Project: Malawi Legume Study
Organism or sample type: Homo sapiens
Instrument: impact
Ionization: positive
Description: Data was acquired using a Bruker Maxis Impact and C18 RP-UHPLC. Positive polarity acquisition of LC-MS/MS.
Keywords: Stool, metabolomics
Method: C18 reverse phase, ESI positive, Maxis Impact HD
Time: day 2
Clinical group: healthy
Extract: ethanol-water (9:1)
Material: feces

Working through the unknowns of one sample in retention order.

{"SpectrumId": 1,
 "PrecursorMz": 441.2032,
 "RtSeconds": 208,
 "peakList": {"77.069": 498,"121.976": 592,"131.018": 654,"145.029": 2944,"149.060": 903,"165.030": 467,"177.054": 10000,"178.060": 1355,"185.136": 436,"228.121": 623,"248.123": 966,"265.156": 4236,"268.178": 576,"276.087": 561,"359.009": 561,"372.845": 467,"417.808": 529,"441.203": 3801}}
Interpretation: [M+H]+ of C24H28N2O6; probably Diferuloyl putrescine, COc1cc(C=CC(=O)NCCCCNC(=O)C=Cc2ccc(O)c(OC)c2)ccc1O or a near isomer. Likely class: Cinnamic acids and derivatives. (p = 0.74).
Possible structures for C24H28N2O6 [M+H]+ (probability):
  45% Diferuloyl putrescine, COc1cc(C=CC(=O)NCCCCNC(=O)C=Cc2ccc(O)c(OC)c2)ccc1O
  13% COc1ccc(C=CC(=O)NCCCCNC(=O)C=Cc2ccc(OC)c(O)c2)cc1O
  3% COc1cc(C=CC(=O)NCCCCNC(=O)C=Cc2cccc(O)c2OC)ccc1O
  39% not listed
Peak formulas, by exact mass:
  441.203 = precursor
  276.087 = C14H14NO5+ (loss of C10H15NO)
  177.054 = C10H9O3+
  165.030 = C7H5N2O3+
  149.060 = C9H9O2+

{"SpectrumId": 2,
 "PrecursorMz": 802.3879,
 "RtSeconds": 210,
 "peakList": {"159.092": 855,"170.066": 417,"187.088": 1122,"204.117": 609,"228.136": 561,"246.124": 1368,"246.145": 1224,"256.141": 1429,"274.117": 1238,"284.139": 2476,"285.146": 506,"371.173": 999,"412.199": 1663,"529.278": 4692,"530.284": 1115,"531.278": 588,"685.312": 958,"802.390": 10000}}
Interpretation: Likely formula C40H51N9O9 ([M+H]+, ion C40H52N9O9+). Likely class: Carboxylic acids and derivatives. A better scan would help confirm this. (p = 0.86).
Possible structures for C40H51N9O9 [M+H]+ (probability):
  14% CC(C)C(NC(=O)C(CCC(N)=O)NC(=O)C(Cc1c[nH]c2ccccc12)NC(=O)C1CCCN1C(=O)C(Cc1c[nH]c2ccccc12)NC(=O)C(N)CO)C(=O)O (in silico)
  86% not listed
Peak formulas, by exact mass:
  802.390 = precursor
  371.173 = C20H19N8+
  285.146 = C14H17N6O+
  284.139 = C16H18N3O2+
  274.117 = C12H14N6O2+•
  256.141 = C12H20N2O4+•
  246.145 = C10H20N3O4+
  246.124 = C13H16N3O2+
  170.066 = C4H12NO6+
  159.092 = C10H11N2+

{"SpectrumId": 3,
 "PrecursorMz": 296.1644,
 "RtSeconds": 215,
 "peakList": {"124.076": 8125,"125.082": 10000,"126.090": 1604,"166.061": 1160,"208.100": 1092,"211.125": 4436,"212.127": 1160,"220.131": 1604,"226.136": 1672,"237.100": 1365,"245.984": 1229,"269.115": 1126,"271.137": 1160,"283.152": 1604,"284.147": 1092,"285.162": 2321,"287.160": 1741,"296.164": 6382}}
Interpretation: Best ion formula, uncertain: C19H22NO2+. A better scan would help confirm this. Some main peaks are unassigned, so the spectrum may be mixed.
